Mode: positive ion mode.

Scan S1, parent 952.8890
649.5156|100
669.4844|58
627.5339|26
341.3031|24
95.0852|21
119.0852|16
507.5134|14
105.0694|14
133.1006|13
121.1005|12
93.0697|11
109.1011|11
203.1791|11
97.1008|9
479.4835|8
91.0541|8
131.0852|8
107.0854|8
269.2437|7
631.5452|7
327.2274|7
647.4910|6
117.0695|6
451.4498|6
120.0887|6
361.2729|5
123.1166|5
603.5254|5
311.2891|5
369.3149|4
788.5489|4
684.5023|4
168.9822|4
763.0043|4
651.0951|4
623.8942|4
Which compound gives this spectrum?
Low-mass fragments fit 133.1006 C10H13+, 131.0852 C10H11+, 121.1005 C9H13+, 119.0852 C9H11+, 117.0695 C9H9+, 109.1011 C8H13+, 107.0854 C8H11+, 105.0694 C8H9+, 97.1008 C7H13+, 95.0852 C7H11+, 93.0697 C7H9+, 91.0541 C7H7+. Elutes at 70.6 min.

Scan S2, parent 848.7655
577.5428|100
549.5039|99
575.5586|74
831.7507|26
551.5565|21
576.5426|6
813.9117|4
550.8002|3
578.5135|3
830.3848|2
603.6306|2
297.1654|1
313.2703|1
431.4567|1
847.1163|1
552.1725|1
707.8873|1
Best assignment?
Composition C53H102NO6+; not identified further. This scan alone may not settle the call. Elutes at 70.7 min.

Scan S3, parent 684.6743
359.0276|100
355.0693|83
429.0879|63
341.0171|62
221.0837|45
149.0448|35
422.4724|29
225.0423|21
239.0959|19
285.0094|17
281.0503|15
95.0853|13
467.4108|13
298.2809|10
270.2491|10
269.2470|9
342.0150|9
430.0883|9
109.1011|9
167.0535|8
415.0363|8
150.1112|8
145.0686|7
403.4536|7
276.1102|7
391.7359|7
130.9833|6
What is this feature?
Low-mass fragments fit 109.1011 C8H13+, 95.0853 C7H11+. Elutes at 70.8 min.

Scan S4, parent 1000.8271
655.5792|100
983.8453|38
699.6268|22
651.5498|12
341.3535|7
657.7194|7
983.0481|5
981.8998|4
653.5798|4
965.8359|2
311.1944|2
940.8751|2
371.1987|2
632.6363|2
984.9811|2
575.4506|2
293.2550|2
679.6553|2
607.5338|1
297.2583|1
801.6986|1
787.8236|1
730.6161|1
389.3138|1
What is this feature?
Best ion formula, uncertain: C65H110NO6+. Elutes at 70.9 min.
Peak assignments: 699.6268: C46H83O4+; 655.5792: C47H75O+; 651.5498: C47H71O+

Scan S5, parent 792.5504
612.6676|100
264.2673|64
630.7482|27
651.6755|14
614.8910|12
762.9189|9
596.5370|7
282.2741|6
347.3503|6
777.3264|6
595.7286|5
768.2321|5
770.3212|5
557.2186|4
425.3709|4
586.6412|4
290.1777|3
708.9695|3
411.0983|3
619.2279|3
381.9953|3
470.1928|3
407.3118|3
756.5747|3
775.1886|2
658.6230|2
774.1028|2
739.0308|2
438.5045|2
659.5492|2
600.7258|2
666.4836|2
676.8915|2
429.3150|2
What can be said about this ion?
Best ion formula, uncertain: C45H79NO8P+. Elutes at 71.0 min.

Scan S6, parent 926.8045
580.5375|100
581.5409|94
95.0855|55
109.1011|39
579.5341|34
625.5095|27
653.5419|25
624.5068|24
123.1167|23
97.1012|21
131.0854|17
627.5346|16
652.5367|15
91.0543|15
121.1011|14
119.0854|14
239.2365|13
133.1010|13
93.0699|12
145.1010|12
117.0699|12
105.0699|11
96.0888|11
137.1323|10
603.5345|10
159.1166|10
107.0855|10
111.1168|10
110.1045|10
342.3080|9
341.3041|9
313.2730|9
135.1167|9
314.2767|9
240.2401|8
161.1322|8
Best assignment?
Best ion formula, uncertain: C59H106NO6+. The selected precursor is its M+2 isotope peak. (p = 0.79). Elutes at 71.0 min.

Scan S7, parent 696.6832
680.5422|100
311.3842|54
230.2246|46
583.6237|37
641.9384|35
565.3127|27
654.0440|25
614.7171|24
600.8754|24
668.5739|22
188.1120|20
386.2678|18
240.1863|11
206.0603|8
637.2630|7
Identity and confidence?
Composition C44H90NO4+; not identified further. This scan alone may not settle the call. Elutes at 71.1 min.

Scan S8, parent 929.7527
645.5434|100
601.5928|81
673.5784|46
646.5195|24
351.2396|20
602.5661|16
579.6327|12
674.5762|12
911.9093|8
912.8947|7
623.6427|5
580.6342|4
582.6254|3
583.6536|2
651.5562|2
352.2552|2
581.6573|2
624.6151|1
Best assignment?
Best ion formula, uncertain: C59H102NaO6+. Elutes at 71.1 min.
Peak assignments: 673.5784: C43H77O5+; 601.5928: C41H77O2+

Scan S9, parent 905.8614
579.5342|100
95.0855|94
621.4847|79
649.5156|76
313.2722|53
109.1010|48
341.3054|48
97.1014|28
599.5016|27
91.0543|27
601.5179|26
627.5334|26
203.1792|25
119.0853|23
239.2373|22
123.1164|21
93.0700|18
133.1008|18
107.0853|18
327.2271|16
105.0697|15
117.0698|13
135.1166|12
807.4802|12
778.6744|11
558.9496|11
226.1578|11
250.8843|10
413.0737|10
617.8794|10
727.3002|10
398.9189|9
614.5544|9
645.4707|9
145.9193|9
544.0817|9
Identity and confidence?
Best ion formula, uncertain: C57H113N2O5+. This ion alone may not settle the call. (p = 0.59). Elutes at 71.4 min.
Peak assignments: 579.5342: C37H71O4+; 341.3054: C21H41O3+; 327.2271: C17H31N2O4+; 313.2722: C19H37O3+; 239.2373: C16H31O+; 226.1578: C16H20N+; 203.1792: C15H23+; 135.1166: C10H15+; 133.1008: C10H13+; 123.1164: C9H15+; 119.0853: C9H11+; 117.0698: C9H9+; 109.1010: C8H13+; 107.0853: C8H11+; 105.0697: C8H9+; 97.1014: C7H13+; 95.0855: C7H11+; 93.0700: C7H9+; 91.0543: C7H7+

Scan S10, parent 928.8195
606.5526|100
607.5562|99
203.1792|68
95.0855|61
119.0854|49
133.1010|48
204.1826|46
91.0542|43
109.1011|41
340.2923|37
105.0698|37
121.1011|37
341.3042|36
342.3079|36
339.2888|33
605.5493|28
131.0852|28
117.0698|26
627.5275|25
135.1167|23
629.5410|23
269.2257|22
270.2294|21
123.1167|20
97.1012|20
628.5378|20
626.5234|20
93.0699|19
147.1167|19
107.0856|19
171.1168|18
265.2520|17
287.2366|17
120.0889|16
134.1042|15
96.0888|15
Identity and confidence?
Best ion formula, uncertain: C59H108NO6+. The selected precursor is its M+2 isotope peak. (p = 0.64). Elutes at 71.4 min.

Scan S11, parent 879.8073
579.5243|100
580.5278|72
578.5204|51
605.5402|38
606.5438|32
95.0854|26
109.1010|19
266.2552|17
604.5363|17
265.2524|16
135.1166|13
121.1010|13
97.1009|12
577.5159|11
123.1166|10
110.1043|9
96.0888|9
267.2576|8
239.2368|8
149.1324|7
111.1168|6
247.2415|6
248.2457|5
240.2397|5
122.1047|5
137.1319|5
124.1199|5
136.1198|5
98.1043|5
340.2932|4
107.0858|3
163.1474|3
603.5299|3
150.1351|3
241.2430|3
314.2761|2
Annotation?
Best ion formula, uncertain: C54H107N2O6+. This scan alone may not settle the call. (p = 0.73). Elutes at 71.4 min.
Peak assignments: 606.5438: C38H72NO4+; 580.5278: C36H70NO4+; 265.2524: C18H33O+; 247.2415: C18H31+; 239.2368: C16H31O+; 149.1324: C11H17+; 137.1319: C10H17+; 135.1166: C10H15+; 123.1166: C9H15+; 121.1010: C9H13+; 111.1168: C8H15+; 109.1010: C8H13+; 97.1009: C7H13+; 95.0854: C7H11+

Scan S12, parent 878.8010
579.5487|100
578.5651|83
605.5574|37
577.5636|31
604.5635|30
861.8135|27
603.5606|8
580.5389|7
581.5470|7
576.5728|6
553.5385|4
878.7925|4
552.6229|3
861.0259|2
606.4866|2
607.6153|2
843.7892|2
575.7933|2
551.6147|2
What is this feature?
Best ion formula, uncertain: C55H106NO6+. The selected precursor is its M+2 isotope peak. Elutes at 71.5 min.

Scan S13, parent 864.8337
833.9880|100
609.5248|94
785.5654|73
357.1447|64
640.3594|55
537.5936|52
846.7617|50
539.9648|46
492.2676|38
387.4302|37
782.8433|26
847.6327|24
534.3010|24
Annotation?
Best ion formula, uncertain: C55H110NO5+. This scan alone may not settle the call. Elutes at 71.5 min.

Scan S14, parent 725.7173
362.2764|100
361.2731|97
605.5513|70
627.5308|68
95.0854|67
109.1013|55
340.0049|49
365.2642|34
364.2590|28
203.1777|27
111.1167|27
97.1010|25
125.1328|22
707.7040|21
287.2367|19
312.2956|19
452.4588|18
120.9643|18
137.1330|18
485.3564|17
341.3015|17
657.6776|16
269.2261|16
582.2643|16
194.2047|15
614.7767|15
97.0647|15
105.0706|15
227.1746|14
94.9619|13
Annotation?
Low-mass fragments fit 137.1330 C10H17+, 125.1328 C9H17+, 111.1167 C8H15+, 109.1013 C8H13+, 97.1010 C7H13+, 97.0647 C6H9O+, 95.0854 C7H11+. Elutes at 71.6 min.

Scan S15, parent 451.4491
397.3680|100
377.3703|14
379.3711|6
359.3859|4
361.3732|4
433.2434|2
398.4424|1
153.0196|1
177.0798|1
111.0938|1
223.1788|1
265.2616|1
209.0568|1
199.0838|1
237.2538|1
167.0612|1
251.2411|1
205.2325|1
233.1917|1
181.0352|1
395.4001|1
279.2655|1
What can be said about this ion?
Best ion formula, uncertain: C30H59O2+. This scan alone may not settle the call. Some main peaks are unassigned, so the spectrum may be mixed. Elutes at 71.7 min.

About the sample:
Source: Mus musculus
MS platform: LTQ Orbitrap Velos
Time: 1 days
Strain: C57BL/6J
Extract: MPLEx chloroform/methanol, lipid phase
Treatment: mock (PBS)
Method: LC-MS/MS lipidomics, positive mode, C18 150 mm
Material: brain cortex
Project: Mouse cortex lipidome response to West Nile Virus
